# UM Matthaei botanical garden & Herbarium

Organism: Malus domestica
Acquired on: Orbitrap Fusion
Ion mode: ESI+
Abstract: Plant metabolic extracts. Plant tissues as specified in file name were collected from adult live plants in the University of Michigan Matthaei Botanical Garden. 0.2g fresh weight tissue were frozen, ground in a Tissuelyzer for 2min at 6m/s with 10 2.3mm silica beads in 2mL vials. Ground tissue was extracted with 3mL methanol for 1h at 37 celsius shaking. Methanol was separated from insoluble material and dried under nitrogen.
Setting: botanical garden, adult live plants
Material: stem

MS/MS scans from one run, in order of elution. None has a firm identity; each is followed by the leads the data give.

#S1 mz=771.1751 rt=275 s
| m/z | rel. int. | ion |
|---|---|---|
| 139.0388 | 8 | C7H7O3+ |
| 153.0181 | 100 | C7H5O4+ |
| 165.0546 | 15 | C9H9O3+ |
| 181.0493 | 10 | C9H9O4+ |
| 221.0442 | 10 | C11H9O5+ |
| 235.0596 | 11 | C12H11O5+ |
| 249.0385 | 9 | C12H9O6+ |
| 261.0394 | 44 | C13H9O6+ |
| 361.0694 | 13 | C21H13O6+ |
| 377.0665 | 9 | C21H13O7+ |
| 381.0597 | 15 | C20H13O8+ |
| 405.0598 | 42 | C22H13O8+ |
| 423.0708 | 70 | C22H15O9+ |
| 437.0870 | 9 | C23H17O9+ |
| 441.0807 | 91 | C22H17O10+ |
| 447.0710 | 16 | C24H15O9+ |
| 465.0806 | 38 | C24H17O10+ |
| 483.0920 | 24 | C24H19O11+ |
Annotation: Ion C36H35O19+, likely [M+H]+ of C36H34O19; structure open. Confidence 0.85.

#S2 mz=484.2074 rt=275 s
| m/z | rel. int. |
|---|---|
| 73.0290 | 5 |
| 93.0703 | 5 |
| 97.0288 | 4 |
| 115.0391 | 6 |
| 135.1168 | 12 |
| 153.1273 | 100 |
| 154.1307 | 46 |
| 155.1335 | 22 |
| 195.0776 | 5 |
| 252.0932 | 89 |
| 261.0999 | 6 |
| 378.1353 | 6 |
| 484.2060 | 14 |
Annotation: Fragments with one fitting formula: 135.1168 C10H15+, 115.0391 C5H7O3+, 73.0290 C3H5O2+.

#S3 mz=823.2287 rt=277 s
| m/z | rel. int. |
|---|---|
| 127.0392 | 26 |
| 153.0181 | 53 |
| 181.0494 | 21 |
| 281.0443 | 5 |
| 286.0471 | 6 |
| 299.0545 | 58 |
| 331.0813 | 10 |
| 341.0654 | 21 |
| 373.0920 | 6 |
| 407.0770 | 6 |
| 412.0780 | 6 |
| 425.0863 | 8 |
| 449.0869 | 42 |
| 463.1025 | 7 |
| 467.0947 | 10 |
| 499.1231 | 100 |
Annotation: Neutral losses: C12H20O10 to 499.1231. Fragments with one fitting formula: 127.0392 C6H7O3+.

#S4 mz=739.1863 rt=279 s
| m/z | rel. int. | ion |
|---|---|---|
| 123.0441 | 10 | C7H7O2+ |
| 165.0546 | 7 | C9H9O3+ |
| 181.0493 | 100 | C9H9O4+ |
| 245.0442 | 47 | C13H9O5+ |
| 257.0441 | 11 | C14H9O5+ |
| 299.0548 | 11 | C16H11O6+ |
| 391.0807 | 5 | C22H15O7+ |
| 397.0913 | 11 | C21H17O8+ |
| 407.0756 | 6 | C22H15O8+ |
| 409.0908 | 5 | C22H17O8+ |
| 425.0861 | 59 | C22H17O9+ |
| 559.1225 | 5 | C30H23O11+ |
| 577.1335 | 58 | C30H25O12+ |
Annotation: Ion C36H35O17+, likely [M+H]+ of C36H34O17; structure open. Class: Flavonoids. Confidence 0.83.

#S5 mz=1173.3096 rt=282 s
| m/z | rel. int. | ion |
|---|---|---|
| 107.0495 | 26 | C7H7O+ |
| 127.0391 | 12 | C6H7O3+ |
| 181.0494 | 19 | C9H9O4+ |
| 335.0552 | 11 | C19H11O6+ |
| 353.0636 | 13 |  |
| 363.0492 | 7 | C20H11O7+ |
| 377.0665 | 9 | C21H13O7+ |
| 395.0759 | 100 | C21H15O8+ |
| 437.0865 | 24 | C23H17O9+ |
| 501.1185 | 8 | C28H21O9+ |
| 521.1074 | 21 |  |
| 543.1280 | 56 |  |
| 569.1445 | 6 |  |
| 651.1514 | 14 |  |
| 669.1586 | 14 |  |
| 723.1639 | 14 | C28H35O22+ |
| 831.1887 | 6 | C45H35O16+ |
| 849.1981 | 12 | C34H41O25+ |
Annotation: Tentative composition C57H57O27+. This scan alone may not settle the call. Confidence 0.77.

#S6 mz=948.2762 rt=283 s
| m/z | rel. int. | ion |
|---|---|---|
| 127.0389 | 9 | C6H7O3+ |
| 153.0183 | 100 | C7H5O4+ |
| 179.0336 | 37 | C9H7O4+ |
| 195.0289 | 16 | C9H7O5+ |
| 261.0752 | 8 | C14H13O5+ |
| 271.0604 | 13 | C15H11O5+ |
| 285.0759 | 7 | C16H13O5+ |
| 287.0911 | 18 | C16H15O5+ |
| 303.0862 | 72 | C16H15O6+ |
| 313.0705 | 97 | C17H13O6+ |
| 329.1035 | 5 | C18H17O6+ |
| 355.0810 | 7 | C19H15O7+ |
| 439.1016 | 67 | C23H19O9+ |
| 463.1027 | 6 | C25H19O9+ |
| 481.1133 | 50 | C25H21O10+ |
| 607.1447 | 7 | C31H27O13+ |
| 747.5020 | 4 |  |
| 747.6254 | 11 |  |
Annotation: Tentative composition C43H50NO23+. This ion alone may not settle the call. Confidence 0.75.

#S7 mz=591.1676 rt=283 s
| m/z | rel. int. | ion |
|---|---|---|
| 153.0186 | 4 | C7H5O4+ |
| 181.0484 | 3 |  |
| 244.0957 | 10 | C11H16O6+• |
| 286.1185 | 8 | C15H19NaO4+• |
| 297.0743 | 3 | C15H14NaO5+ |
| 317.0834 | 17 | C11H18NaO9+ |
| 370.1270 | 11 | C17H22O9+• |
| 387.1553 | 6 | C23H24NaO4+ |
| 411.0726 | 5 |  |
| 412.1498 | 28 | C21H25NaO7+• |
| 427.0661 | 3 | C19H16NaO10+ |
| 429.1169 | 4 | C20H22NaO9+ |
| 429.1765 | 72 | C20H29O10+ |
| 591.1668 | 100 | C26H32NaO14+ (precursor) |
Annotation: Tentative composition C26H32NaO14+. Confidence 0.81.

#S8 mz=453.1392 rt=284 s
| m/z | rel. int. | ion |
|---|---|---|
| 85.0289 | 6 | C4H5O2+ |
| 123.0442 | 100 | C7H7O2+ |
| 127.0390 | 14 | C6H7O3+ |
| 139.0389 | 5 | C7H7O3+ |
| 151.0390 | 12 | C8H7O3+ |
| 165.0546 | 81 | C9H9O3+ |
| 169.0495 | 15 | C8H9O4+ |
| 193.0495 | 17 | C10H9O4+ |
| 205.0495 | 7 | C11H9O4+ |
| 211.0600 | 7 | C10H11O5+ |
| 235.0599 | 13 | C12H11O5+ |
| 291.0860 | 20 | C15H15O6+ |
| 303.0862 | 11 | C16H15O6+ |
| 315.0859 | 10 | C17H15O6+ |
| 333.0966 | 9 | C17H17O7+ |
| 357.0964 | 12 | C19H17O7+ (loss of C2H8O4) |
| 369.0969 | 17 | C20H17O7+ (loss of CH8O4) |
| 381.0966 | 9 | C21H17O7+ (loss of H8O4) |
Annotation: [M+H]+ of C21H24O11; probably Aspalathin, O=C(CCc1ccc(O)c(O)c1)c1c(O)cc(O)c(C2OC(CO)C(O)C(O)C2O)c1O or a near isomer. Confidence 0.77.
Structure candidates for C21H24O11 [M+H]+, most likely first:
- Aspalathin, O=C(CCc1ccc(O)c(O)c1)c1c(O)cc(O)c(C2OC(CO)C(O)C(O)C2O)c1O (22%)
- not listed (78%)

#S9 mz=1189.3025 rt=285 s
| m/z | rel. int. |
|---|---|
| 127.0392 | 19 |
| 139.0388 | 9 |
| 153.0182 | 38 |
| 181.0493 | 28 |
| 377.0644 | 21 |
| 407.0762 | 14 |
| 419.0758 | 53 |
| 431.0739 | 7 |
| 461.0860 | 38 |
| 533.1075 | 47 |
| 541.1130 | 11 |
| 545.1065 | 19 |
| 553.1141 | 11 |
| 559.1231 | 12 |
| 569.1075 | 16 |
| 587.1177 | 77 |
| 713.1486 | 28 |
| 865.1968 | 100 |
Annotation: Neutral losses: C12H20O10 to 865.1968. Fragments with one fitting formula: 127.0392 C6H7O3+.

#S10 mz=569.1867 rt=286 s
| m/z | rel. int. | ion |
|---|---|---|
| 107.0494 | 100 | C7H7O+ |
| 149.0598 | 15 | C9H9O2+ |
| 151.0395 | 11 | C8H7O3+ |
| 169.0491 | 9 | C8H9O4+ |
| 193.0493 | 11 | C10H9O4+ |
| 211.0594 | 13 | C10H11O5+ |
| 235.0597 | 17 | C12H11O5+ |
| 275.0909 | 45 | C15H15O5+ |
| 287.0913 | 23 | C16H15O5+ |
| 299.0916 | 26 | C17H15O5+ |
| 317.1013 | 41 | C17H17O6+ |
| 341.1016 | 56 | C19H17O6+ |
| 353.1019 | 40 |  |
| 365.1024 | 13 |  |
| 371.1118 | 17 | C20H19O7+ |
| 383.1116 | 19 |  |
| 401.1220 | 14 | C21H21O8+ |
| 419.1342 | 10 | C21H23O9+ |
Annotation: Tentatively O=C(CCc1ccc(O)cc1)c1c(O)cc(O)cc1OC1OC(CO)C(O)C(O)C1OC1OCC(O)C(O)C1O or a related isomer (C26H32O14, [M+H]+). Confidence 0.51.

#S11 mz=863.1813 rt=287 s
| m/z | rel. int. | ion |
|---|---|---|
| 127.0394 | 14 | C6H7O3+ |
| 139.0388 | 9 | C7H7O3+ |
| 153.0181 | 100 | C7H5O4+ |
| 181.0495 | 61 | C9H9O4+ |
| 367.0805 | 9 | C20H15O7+ |
| 485.0851 | 6 | C27H17O9+ |
| 497.0839 | 20 |  |
| 515.0977 | 13 | C28H19O10+ |
| 527.0972 | 45 | C29H19O10+ |
| 541.1176 | 4 |  |
| 551.0969 | 8 | C31H19O10+ |
| 557.1072 | 18 | C30H21O11+ |
| 569.1074 | 36 | C31H21O11+ |
| 611.1221 | 8 |  |
| 695.1402 | 7 | C37H27O14+ |
| 719.1406 | 4 | C39H27O14+ |
Annotation: Tentative composition C45H35O18+. Confidence 0.51.

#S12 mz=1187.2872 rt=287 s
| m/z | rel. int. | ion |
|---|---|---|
| 127.0390 | 14 | C6H7O3+ |
| 153.0182 | 79 | C7H5O4+ |
| 181.0492 | 74 | C9H9O4+ |
| 497.0864 | 33 | C28H17O9+ |
| 515.0980 | 21 | C28H19O10+ |
| 527.0964 | 46 |  |
| 539.0972 | 20 |  |
| 551.0958 | 14 |  |
| 557.1075 | 100 |  |
| 569.1095 | 67 |  |
| 611.1176 | 51 |  |
| 677.1229 | 27 |  |
| 683.1323 | 13 | C25H31O22+ |
| 695.1397 | 22 |  |
| 719.1443 | 22 | C32H31O19+ |
| 737.1492 | 21 |  |
| 845.1658 | 14 | C34H37O25+ |
| 863.1797 | 71 | C45H35O18+ |
Annotation: Tentative composition C57H55O28+. Confidence 0.52.

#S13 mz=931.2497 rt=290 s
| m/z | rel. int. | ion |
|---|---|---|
| 127.0389 | 8 | C6H7O3+ |
| 153.0180 | 100 | C7H5O4+ |
| 179.0337 | 24 | C9H7O4+ |
| 181.0491 | 10 | C9H9O4+ |
| 195.0288 | 13 | C9H7O5+ |
| 261.0756 | 9 | C14H13O5+ |
| 269.0802 | 18 | C16H13O4+ |
| 271.0596 | 15 | C15H11O5+ |
| 273.0753 | 11 | C15H13O5+ |
| 287.0908 | 14 | C16H15O5+ |
| 295.0599 | 11 | C17H11O5+ |
| 303.0859 | 63 | C16H15O6+ |
| 313.0702 | 91 | C17H13O6+ |
| 421.0904 | 9 | C23H17O8+ |
| 437.1227 | 12 | C24H21O8+ |
| 439.1017 | 34 | C23H19O9+ |
| 481.1121 | 38 | C25H21O10+ |
| 589.1334 | 8 | C31H25O12+ |
Annotation: Tentative composition C43H47O23+. Confidence 0.79.

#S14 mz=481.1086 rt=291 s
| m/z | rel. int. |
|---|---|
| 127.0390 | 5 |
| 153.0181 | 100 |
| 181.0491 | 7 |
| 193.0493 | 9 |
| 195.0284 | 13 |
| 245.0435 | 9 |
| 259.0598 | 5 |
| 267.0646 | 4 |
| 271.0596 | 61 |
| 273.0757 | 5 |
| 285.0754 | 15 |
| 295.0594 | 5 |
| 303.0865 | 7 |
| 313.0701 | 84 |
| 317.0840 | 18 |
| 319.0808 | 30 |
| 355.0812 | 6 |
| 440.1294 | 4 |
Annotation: Tentative composition C32H17O5+. Possibly formed in the source.

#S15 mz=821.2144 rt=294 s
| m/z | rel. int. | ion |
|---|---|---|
| 133.9167 | 4 |  |
| 161.0593 | 6 | C10H9O2+ |
| 162.1850 | 4 |  |
| 193.0848 | 6 |  |
| 303.0490 | 5 | C15H11O7+ |
| 313.0710 | 8 | C17H13O6+ |
| 317.0290 | 94 | C15H9O8+ |
| 435.0879 | 5 | C27H15O6+ |
| 466.8717 | 5 |  |
| 509.1084 | 20 | C26H21O11+ |
| 527.1184 | 100 | C26H23O12+ |
| 689.1663 | 11 |  |
Annotation: Ion C37H41O21+, likely [M+H]+ of C37H40O21; structure open. This scan alone may not settle the call. Confidence 0.75.

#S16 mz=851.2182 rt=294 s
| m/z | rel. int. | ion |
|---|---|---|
| 107.0494 | 47 | C7H7O+ |
| 127.0389 | 22 | C6H7O3+ |
| 153.0185 | 7 | C7H5O4+ |
| 336.2402 | 7 |  |
| 336.2772 | 9 |  |
| 341.1031 | 17 | C19H17O6+ |
| 367.0811 | 44 | C20H15O7+ |
| 391.0807 | 5 | C22H15O7+ |
| 405.0966 | 5 | C23H17O7+ |
| 409.0916 | 69 | C22H17O8+ |
| 451.1020 | 100 | C24H19O9+ |
| 515.1346 | 13 | C29H23O9+ |
| 539.1366 | 6 | C31H23O9+ |
| 557.1427 | 32 | C31H25O10+ |
| 559.1291 | 6 | C23H27O16+ |
| 577.1329 | 7 | C30H25O12+ |
| 581.1415 | 19 |  |
| 599.1549 | 32 | C33H27O11+ |
Annotation: Tentative composition C45H39O17+. Confidence 0.51.

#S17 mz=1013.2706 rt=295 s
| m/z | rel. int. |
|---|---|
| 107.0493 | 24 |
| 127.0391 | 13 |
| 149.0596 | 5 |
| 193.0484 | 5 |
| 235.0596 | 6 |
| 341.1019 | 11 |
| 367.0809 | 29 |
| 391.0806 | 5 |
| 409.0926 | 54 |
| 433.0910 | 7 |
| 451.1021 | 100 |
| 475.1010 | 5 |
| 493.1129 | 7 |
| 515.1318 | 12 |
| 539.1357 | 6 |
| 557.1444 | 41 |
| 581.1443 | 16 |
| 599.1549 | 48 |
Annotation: Fragments with one fitting formula: 127.0391 C6H7O3+, 107.0493 C7H7O+.

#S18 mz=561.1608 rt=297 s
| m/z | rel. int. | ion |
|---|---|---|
| 107.0493 | 4 | C7H7O+ |
| 153.0181 | 13 | C7H5O4+ |
| 181.0489 | 6 | C9H9O4+ |
| 235.0586 | 3 | C10H12NaO5+ |
| 249.0521 | 6 | C14H10NaO3+ |
| 267.0619 | 3 | C14H12NaO4+ |
| 287.0541 | 4 |  |
| 309.0782 | 2 | C9H18NaO10+ |
| 317.0838 | 28 | C11H18NaO9+ |
| 321.0577 | 7 | C13H14NaO8+ |
| 335.0948 | 11 | C11H20NaO10+ |
| 336.2604 | 5 |  |
| 336.2999 | 3 |  |
| 393.0978 | 8 | C22H17O7+ |
| 435.1062 | 5 |  |
| 453.1003 | 5 | C18H22NaO12+ |
| 517.1705 | 5 | C24H30NaO11+ (loss of CO2) |
| 561.1570 | 100 | C25H30NaO13+ (precursor) |
Annotation: Ion C25H30NaO13+, likely [M+Na]+ of C25H30O13; structure open. Confidence 0.89.
Structure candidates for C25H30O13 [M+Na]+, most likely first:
- O=C(OCc1ccccc1)c1c(O)cccc1OC1OC(COC2OCC(O)C(O)C2O)C(O)C(O)C1O (in silico) (15%)
- O=C(OCc1ccccc1)c1c(O)cccc1OC1OC(COC2OCC(O)(CO)C2O)C(O)C(O)C1O (8%)
- not listed (77%)

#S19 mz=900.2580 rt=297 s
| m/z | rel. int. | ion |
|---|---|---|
| 153.0185 | 15 | C7H5O4+ |
| 181.0491 | 8 | C9H9O4+ |
| 228.0650 | 16 | C13H10NO3+ |
| 324.0857 | 7 | C18H14NO5+ |
| 395.0997 | 12 |  |
| 396.1059 | 5 |  |
| 408.1070 | 26 | C22H18NO7+ |
| 422.1240 | 21 | C23H20NO7+ |
| 450.1192 | 19 | C24H20NO8+ |
| 558.1390 | 16 | C30H24NO10+ |
| 576.1500 | 100 | C30H26NO11+ |
Annotation: Ion C42H46NO21+, likely [M+H]+ of C42H45NO21; structure open. Confidence 0.74.

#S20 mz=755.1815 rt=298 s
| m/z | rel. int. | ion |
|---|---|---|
| 181.0495 | 100 | C9H9O4+ |
| 395.0760 | 27 | C21H15O8+ |
| 413.0859 | 19 | C21H17O9+ |
| 439.1022 | 6 | C23H19O9+ |
| 593.1275 | 19 | C30H25O13+ |
Annotation: Ion C36H35O18+, likely [M+H]+ of C36H34O18; structure open. Confidence 0.78.

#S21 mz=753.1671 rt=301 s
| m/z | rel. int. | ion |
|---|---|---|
| 181.0494 | 36 | C9H9O4+ |
| 351.0493 | 19 | C19H11O7+ |
| 411.0707 | 100 | C21H15O9+ |
| 423.0714 | 7 | C22H15O9+ |
| 465.0843 | 5 | C24H17O10+ |
| 591.1129 | 78 | C30H23O13+ |
Annotation: Tentative composition C36H33O18+. Confidence 0.68.

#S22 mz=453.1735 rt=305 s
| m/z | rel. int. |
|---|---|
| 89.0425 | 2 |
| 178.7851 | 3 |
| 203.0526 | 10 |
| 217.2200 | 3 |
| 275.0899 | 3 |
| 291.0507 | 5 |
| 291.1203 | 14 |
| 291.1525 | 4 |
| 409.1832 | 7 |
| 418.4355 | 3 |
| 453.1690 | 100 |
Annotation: Neutral losses: CO2 to 409.1832, C6H10O5 to 291.1203.

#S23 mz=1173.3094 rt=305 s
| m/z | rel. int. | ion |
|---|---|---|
| 107.0494 | 43 | C7H7O+ |
| 127.0392 | 29 | C6H7O3+ |
| 139.0387 | 18 | C7H7O3+ |
| 153.0181 | 100 | C7H5O4+ |
| 181.0494 | 76 | C9H9O4+ |
| 395.0756 | 76 | C21H15O8+ |
| 407.0757 | 42 | C22H15O8+ |
| 437.0851 | 17 | C23H17O9+ |
| 449.0862 | 52 | C24H17O9+ |
| 513.1178 | 53 | C29H21O9+ |
| 521.1073 | 19 |  |
| 543.1285 | 48 |  |
| 555.1283 | 66 |  |
| 575.1218 | 23 |  |
| 597.1390 | 37 |  |
| 681.1612 | 20 | C37H29O13+ |
| 723.1718 | 19 |  |
| 849.2008 | 92 | C45H37O17+ |
Annotation: Tentative composition C57H57O27+. Confidence 0.79.

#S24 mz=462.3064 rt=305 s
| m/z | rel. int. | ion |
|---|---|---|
| 71.0497 | 9 | C4H7O+ |
| 81.0705 | 6 | C6H9+ |
| 85.0289 | 5 | C4H5O2+ |
| 93.0701 | 5 | C7H9+ |
| 95.0860 | 6 | C7H11+ |
| 109.1012 | 5 | C8H13+ |
| 125.0961 | 18 | C8H13O+ |
| 127.1116 | 6 | C8H15O+ |
| 133.1012 | 27 | C10H13+ |
| 143.1067 | 48 | C8H15O2+ |
| 145.1012 | 6 | C11H13+ |
| 147.1172 | 8 | C11H15+ |
| 149.1326 | 17 | C11H17+ |
| 167.1430 | 100 | C11H19O+ |
| 169.1223 | 6 | C10H17O2+ |
| 201.1635 | 11 | C15H21+ |
| 219.1742 | 78 | C15H23O+ |
| 237.1846 | 19 | C15H25O2+ |
Annotation: Ion C23H44NO8+, likely [M+NH4]+ of C23H40O8; structure open. Confidence 0.81.

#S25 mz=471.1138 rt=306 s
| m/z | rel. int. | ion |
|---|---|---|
| 193.0490 | 6 | C10H9O4+ |
| 217.0485 | 5 |  |
| 221.0442 | 100 | C11H9O5+ |
| 235.0598 | 94 | C12H11O5+ |
| 263.0545 | 9 | C13H11O6+ |
| 309.0602 | 100 | C14H13O8+ |
| 335.0944 | 6 |  |
| 401.1268 | 12 |  |
Annotation: Tentative composition C20H23O13+. Confidence 0.64.
